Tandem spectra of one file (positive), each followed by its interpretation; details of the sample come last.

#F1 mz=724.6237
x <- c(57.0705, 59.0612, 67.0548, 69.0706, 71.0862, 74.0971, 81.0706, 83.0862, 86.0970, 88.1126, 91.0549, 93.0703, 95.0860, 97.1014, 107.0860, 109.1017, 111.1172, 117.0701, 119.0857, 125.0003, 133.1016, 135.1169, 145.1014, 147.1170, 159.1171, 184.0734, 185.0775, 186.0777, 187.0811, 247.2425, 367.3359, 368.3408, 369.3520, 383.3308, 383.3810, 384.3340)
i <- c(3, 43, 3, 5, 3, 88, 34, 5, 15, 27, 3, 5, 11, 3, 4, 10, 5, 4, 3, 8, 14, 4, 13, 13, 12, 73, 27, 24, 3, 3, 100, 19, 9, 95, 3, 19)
By mass alone: 159.1171 C12H15+, 147.1170 C11H15+, 145.1014 C11H13+, 133.1016 C10H13+, 109.1017 C8H13+, 95.0860 C7H11+, 88.1126 C5H14N+, 86.0970 C5H12N+, 81.0706 C6H9+, 74.0971 C4H12N+, 59.0612 C2H7N2+. Eluted at 9.6 min.

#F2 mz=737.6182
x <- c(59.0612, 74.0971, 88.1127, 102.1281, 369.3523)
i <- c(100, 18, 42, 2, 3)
By mass alone: 88.1127 C5H14N+, 74.0971 C4H12N+, 59.0612 C2H7N2+. Tentative formulas, best first: C47H81N2O4+ (96% of fragment height). Eluted at 9.6 min.

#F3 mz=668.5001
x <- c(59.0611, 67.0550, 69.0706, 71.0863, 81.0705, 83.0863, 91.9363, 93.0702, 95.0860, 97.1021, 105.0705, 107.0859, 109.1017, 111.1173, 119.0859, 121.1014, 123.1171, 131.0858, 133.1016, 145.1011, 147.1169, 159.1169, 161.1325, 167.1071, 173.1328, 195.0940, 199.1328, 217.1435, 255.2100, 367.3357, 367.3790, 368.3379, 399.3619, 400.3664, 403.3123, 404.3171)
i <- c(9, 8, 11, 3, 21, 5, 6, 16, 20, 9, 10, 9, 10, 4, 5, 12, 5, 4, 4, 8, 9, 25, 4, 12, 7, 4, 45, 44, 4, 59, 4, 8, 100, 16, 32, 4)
By mass alone: 173.1328 C13H17+, 159.1169 C12H15+, 147.1169 C11H15+, 145.1011 C11H13+, 121.1014 C9H13+, 109.1017 C8H13+, 107.0859 C8H11+, 105.0705 C8H9+, 97.1021 C7H13+, 95.0860 C7H11+, 93.0702 C7H9+, 81.0705 C6H9+, 69.0706 C5H9+, 67.0550 C5H7+, 59.0611 C2H7N2+. Eluted at 9.6 min.

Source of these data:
Source: Homo sapiens
Preparation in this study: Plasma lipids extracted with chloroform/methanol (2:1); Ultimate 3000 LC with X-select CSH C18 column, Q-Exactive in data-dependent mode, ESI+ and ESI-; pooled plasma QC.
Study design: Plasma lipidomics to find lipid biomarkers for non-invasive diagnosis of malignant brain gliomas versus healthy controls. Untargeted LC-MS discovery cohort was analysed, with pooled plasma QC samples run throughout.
Extract: chloroform/methanol (2:1)
Material: plasma
Project: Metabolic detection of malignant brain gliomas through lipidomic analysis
Keywords: Malignant brain gliomas, Lipidomics
